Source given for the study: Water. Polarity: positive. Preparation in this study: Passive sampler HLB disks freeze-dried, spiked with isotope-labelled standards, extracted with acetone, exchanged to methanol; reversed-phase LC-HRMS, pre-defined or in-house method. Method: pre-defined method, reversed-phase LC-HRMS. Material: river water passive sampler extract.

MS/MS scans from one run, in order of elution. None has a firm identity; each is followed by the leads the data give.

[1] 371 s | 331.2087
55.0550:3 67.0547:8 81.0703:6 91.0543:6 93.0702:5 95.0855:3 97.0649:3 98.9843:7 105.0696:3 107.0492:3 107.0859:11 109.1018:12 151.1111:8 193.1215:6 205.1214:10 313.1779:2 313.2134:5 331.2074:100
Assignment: Small ions: 109.1018 C8H13+, 107.0859 C8H11+, 107.0492 C7H7O+, 105.0696 C8H9+, 97.0649 C6H9O+, 95.0855 C7H11+, 93.0702 C7H9+, 91.0543 C7H7+, 81.0703 C6H9+, 67.0547 C5H7+.

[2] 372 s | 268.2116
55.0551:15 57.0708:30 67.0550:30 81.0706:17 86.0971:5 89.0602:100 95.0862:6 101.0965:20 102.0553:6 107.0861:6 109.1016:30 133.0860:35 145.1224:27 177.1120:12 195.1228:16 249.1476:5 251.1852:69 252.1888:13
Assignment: [M+NH4]+ of C12H26O5, probably Tetraethyleneglycol monobutyl ether, CCCCOCCOCCOCCOCCO. Estimated probability 0.78.
Structure candidates for C12H26O5 [M+NH4]+, most likely first: Tetraethyleneglycol monobutyl ether, CCCCOCCOCCOCCOCCO 0.78 | not listed 0.22
Fragment ions: 251.1852 = C12H27O5+ loss of NH3 | 195.1228 = C8H19O5+ loss of C4H11N | 145.1224 = C8H17O2+ | 133.0860 = C6H13O3+ | 109.1016 = C8H13+ | 107.0861 = C8H11+ | 101.0965 = C6H13O+ | 95.0862 = C7H11+ | 89.0602 = C4H9O2+ | 81.0706 = C6H9+ | 67.0550 = C5H7+ | 57.0708 = C4H9+ | 55.0551 = C4H7+

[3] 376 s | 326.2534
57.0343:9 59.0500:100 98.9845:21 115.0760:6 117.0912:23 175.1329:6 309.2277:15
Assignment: [M+NH4]+ of C15H32O6; best candidate, uncertain: PPG (5), CC(O)COC(C)COC(C)COC(C)COC(C)CO. Likely class: Organooxygen compounds. Estimated probability 0.68.
Structure candidates for C15H32O6 [M+NH4]+, most likely first: PPG (5), CC(O)COC(C)COC(C)COC(C)COC(C)CO 0.68 | OCCCOCCCOCCCOCCCOCCCO 0.09 | CC(O)COCC(C)OC(C)COCC(C)OC(C)CO 0.03 | not listed 0.20
Fragment ions: 309.2277 = C15H33O6+ loss of NH3 | 175.1329 = C9H19O3+ | 117.0912 = C6H13O2+ | 115.0760 = C6H11O2+ | 59.0500 = C3H7O+ | 57.0343 = C3H5O+

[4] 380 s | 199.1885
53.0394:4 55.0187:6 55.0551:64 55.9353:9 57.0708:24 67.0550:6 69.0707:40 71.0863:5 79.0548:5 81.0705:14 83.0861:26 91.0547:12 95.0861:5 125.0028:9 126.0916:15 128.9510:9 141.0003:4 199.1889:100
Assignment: Likely formula C12H23NO ([M+H]+, ion C12H24NO+). The selected precursor is its M+1 isotope peak. Estimated probability 0.91.

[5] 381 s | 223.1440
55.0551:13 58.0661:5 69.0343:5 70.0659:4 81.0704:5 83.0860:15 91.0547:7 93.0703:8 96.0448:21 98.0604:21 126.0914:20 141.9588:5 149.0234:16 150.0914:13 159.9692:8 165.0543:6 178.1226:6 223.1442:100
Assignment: Best ion formula, uncertain: C12H19N2O2+. Estimated probability 0.64.
Fragment ions: 223.1442 = precursor | 178.1226 = C11H16NO+ loss of CH3NO | 150.0914 = C9H12NO+ loss of C3H7NO | 126.0914 = C7H12NO+ loss of C5H7NO | 98.0604 = C5H8NO+ | 96.0448 = C5H6NO+ | 93.0703 = C7H9+ | 91.0547 = C7H7+ | 83.0860 = C6H11+ | 81.0704 = C6H9+ | 70.0659 = C4H8N+ | 69.0343 = C4H5O+ | 58.0661 = C3H8N+ | 55.0551 = C4H7+

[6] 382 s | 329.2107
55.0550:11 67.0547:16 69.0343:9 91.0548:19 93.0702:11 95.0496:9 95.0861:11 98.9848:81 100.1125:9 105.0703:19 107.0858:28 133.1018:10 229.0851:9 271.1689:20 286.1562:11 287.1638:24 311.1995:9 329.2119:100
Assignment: Likely formula C21H28O3 ([M+H]+, ion C21H29O3+). Estimated probability 0.73.
Structure candidates for C21H28O3 [M+H]+, most likely first: CCCCCc1cc(O)c2c(c1)OC(C)(C)C1=C2CC(C)CC1=O 0.11 | CCCCCc1cc(O)c2c(c1)OC(C)(C)C1=C2C(=O)C(C)CC1 0.05 | not listed 0.84
Fragment ions: 329.2119 = precursor | 286.1562 = C18H22O3+• | 271.1689 = C18H23O2+ loss of C3H6O | 133.1018 = C10H13+ | 107.0858 = C8H11+ | 105.0703 = C8H9+ | 95.0861 = C7H11+ | 95.0496 = C6H7O+ | 93.0702 = C7H9+ | 91.0548 = C7H7+ | 69.0343 = C4H5O+ | 67.0547 = C5H7+ | 55.0550 = C4H7+

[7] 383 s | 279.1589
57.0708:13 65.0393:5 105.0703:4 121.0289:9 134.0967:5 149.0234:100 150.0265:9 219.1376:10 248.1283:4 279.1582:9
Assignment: Tentatively Dibutyl phthalate, CCCCOC(=O)c1ccccc1C(=O)OCCCC or a related isomer (C16H22O4, [M+H]+). Estimated probability 0.65.
Structure candidates for C16H22O4 [M+H]+, most likely first: Dibutyl phthalate, CCCCOC(=O)c1ccccc1C(=O)OCCCC 0.65 | Diisobutyl phthalate, CC(C)COC(=O)c1ccccc1C(=O)OCC(C)C 0.08 | not listed 0.27
Fragment ions: 279.1582 = precursor | 219.1376 = C14H19O2+ loss of C2H4O2 | 149.0234 = C8H5O3+ | 121.0289 = C7H5O2+ | 105.0703 = C8H9+ | 65.0393 = C5H5+ | 57.0708 = C4H9+

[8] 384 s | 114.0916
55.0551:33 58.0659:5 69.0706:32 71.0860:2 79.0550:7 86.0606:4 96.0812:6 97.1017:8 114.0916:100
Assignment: [M+H]+ of C6H11NO, probably Caprolactam, OC1=NCCCCC1. Estimated probability 0.79.
Structure candidates for C6H11NO [M+H]+, most likely first: Caprolactam, OC1=NCCCCC1 0.79 | not listed 0.21
Fragment ions: 114.0916 = precursor | 96.0812 = C6H10N+ loss of H2O | 86.0606 = C4H8NO+ loss of C2H4 | 79.0550 = C6H7+ loss of H2O + NH3 | 71.0860 = C5H11+ loss of HNCO | 69.0706 = C5H9+ loss of CH3NO | 58.0659 = C3H8N+ loss of C3H4O | 55.0551 = C4H7+ loss of C2H5NO

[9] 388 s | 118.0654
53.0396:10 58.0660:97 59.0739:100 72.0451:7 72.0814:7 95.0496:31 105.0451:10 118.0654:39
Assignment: Composition C8H8N+; not identified further.

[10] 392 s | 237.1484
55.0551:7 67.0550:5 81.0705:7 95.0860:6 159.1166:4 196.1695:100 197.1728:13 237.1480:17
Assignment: Likely formula C14H20O3 ([M+H]+, ion C14H21O3+). Some main peaks are unassigned, so the spectrum may be mixed.

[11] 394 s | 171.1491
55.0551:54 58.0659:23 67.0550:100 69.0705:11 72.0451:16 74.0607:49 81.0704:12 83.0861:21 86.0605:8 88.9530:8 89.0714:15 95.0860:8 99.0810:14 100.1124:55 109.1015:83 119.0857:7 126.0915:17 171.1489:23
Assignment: Likely formula C9H18N2O ([M+H]+, ion C9H19N2O+). Estimated probability 0.76.
Fragment ions: 171.1489 = precursor | 126.0915 = C7H12NO+ loss of C2H7N | 109.1015 = C8H13+ loss of CH6N2O | 100.1124 = C6H14N+ loss of C3H5NO | 99.0810 = C6H11O+ loss of C3H8N2 | 95.0860 = C7H11+ loss of C2H8N2O | 89.0714 = C3H9N2O+ loss of C6H10 | 86.0605 = C4H8NO+ loss of C5H11N | 83.0861 = C6H11+ loss of C3H8N2O | 81.0704 = C6H9+ loss of C3H10N2O | 74.0607 = C3H8NO+ loss of C6H11N | 72.0451 = C3H6NO+ loss of C6H13N | 69.0705 = C5H9+ | 67.0550 = C5H7+ | 58.0659 = C3H8N+ | 55.0551 = C4H7+

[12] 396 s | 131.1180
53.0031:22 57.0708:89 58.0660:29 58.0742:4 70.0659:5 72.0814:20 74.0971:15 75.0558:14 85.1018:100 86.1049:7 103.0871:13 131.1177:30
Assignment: Likely formula C6H14N2O ([M+H]+, ion C6H15N2O+). Estimated probability 0.93.
Structure candidates for C6H14N2O [M+H]+, most likely first: N-butyl-N-ethylnitrous amide, CCCCN(CC)N=O 0.31 | not listed 0.69
Fragment ions: 131.1177 = precursor | 103.0871 = C4H11N2O+ loss of C2H4 | 75.0558 = C2H7N2O+ loss of C4H8 | 74.0971 = C4H12N+ loss of C2H3NO | 72.0814 = C4H10N+ loss of C2H5NO | 70.0659 = C4H8N+ loss of C2H7NO | 58.0660 = C3H8N+ loss of C3H7NO | 57.0708 = C4H9+ loss of C2H6N2O | 53.0031 = C3HO+ loss of C3H14N2

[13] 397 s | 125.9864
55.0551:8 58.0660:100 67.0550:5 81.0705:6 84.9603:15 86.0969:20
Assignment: Unassigned.

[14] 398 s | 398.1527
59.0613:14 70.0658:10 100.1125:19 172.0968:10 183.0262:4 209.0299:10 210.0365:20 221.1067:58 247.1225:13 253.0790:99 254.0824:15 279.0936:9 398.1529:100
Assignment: [M+H]+ of C21H23N3O3S, probably O=C(O)COCCN1CCN(C2=Nc3ccccc3Sc3ccccc32)CC1. Estimated probability 0.71.
Structure candidates for C21H23N3O3S [M+H]+, most likely first: O=C(O)COCCN1CCN(C2=Nc3ccccc3Sc3ccccc32)CC1 0.71 | not listed 0.29
Fragment ions: 398.1529 = precursor | 253.0790 = C15H13N2S+ | 209.0299 = C13H7NS+• | 183.0262 = C12H7S+ | 172.0968 = C8H14NO3+ | 100.1125 = C6H14N+ | 70.0658 = C4H8N+ | 59.0613 = C2H7N2+

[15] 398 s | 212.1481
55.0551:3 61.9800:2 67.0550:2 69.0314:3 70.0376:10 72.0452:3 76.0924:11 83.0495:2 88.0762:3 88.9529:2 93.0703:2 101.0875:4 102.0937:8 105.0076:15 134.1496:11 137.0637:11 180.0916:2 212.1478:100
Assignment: Small ions: 93.0703 C7H9+.
